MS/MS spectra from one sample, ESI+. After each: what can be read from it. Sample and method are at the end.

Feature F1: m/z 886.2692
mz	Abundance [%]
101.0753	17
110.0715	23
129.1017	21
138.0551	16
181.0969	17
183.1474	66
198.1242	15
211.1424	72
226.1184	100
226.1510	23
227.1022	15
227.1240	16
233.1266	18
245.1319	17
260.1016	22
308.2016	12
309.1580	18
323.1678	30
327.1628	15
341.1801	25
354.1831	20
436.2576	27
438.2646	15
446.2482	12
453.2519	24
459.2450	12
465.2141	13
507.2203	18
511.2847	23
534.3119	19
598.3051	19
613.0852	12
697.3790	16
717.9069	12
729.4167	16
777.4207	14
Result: Small ions: 138.0551 C7H8NO2+. No confident formula. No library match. Observed at 4.9 min.

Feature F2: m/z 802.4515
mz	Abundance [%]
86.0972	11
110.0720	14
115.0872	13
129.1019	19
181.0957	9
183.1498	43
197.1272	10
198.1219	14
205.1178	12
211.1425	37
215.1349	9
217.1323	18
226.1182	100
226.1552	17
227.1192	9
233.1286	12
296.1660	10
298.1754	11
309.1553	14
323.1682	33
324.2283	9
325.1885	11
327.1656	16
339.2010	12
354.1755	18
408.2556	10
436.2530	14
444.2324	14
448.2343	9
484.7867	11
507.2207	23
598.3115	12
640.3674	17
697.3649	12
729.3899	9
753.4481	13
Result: Small ions: 115.0872 C5H11N2O+, 86.0972 C5H12N+. No confident formula. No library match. Observed at 5.0 min.

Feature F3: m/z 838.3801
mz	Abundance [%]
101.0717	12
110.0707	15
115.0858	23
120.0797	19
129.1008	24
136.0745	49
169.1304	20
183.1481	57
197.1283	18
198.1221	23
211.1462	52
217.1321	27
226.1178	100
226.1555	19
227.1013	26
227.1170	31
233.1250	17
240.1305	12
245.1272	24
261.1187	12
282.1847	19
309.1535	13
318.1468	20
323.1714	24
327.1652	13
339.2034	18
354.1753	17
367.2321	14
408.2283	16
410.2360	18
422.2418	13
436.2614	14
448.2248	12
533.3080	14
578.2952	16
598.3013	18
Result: Small ions: 115.0858 C5H11N2O+, 110.0707 C5H8N3+, 101.0717 C4H9N2O+. No confident formula. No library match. Observed at 5.1 min.

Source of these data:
Organism or sample type: Homo sapiens
MS platform: maXis
Extract: methanol-water (4:1)
Method: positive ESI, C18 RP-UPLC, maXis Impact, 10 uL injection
Clinical group: healthy
Material: breast milk
MassIVE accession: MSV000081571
